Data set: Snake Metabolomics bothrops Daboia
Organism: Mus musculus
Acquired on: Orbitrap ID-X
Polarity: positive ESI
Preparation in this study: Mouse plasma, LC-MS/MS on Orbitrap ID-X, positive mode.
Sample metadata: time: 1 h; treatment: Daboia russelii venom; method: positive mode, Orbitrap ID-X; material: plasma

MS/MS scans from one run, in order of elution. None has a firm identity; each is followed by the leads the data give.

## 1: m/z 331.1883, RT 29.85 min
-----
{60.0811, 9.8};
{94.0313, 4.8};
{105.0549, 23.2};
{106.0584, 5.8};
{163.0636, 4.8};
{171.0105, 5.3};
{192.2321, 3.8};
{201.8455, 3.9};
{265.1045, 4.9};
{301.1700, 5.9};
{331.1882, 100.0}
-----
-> No annotation.

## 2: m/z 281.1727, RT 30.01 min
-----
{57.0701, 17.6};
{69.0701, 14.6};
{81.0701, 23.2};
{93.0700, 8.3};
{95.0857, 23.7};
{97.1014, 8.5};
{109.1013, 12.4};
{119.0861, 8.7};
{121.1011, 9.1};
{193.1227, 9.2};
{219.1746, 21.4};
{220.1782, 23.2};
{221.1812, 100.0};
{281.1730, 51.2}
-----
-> Ion formula probably C14H26NaO4+. A better scan would help confirm this.

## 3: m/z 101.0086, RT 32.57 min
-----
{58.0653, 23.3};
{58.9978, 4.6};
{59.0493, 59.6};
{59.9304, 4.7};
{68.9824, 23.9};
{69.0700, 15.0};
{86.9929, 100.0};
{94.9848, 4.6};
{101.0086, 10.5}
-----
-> Probably not a sample metabolite as such: magnesium adduct ion, MgC2H5O3+.
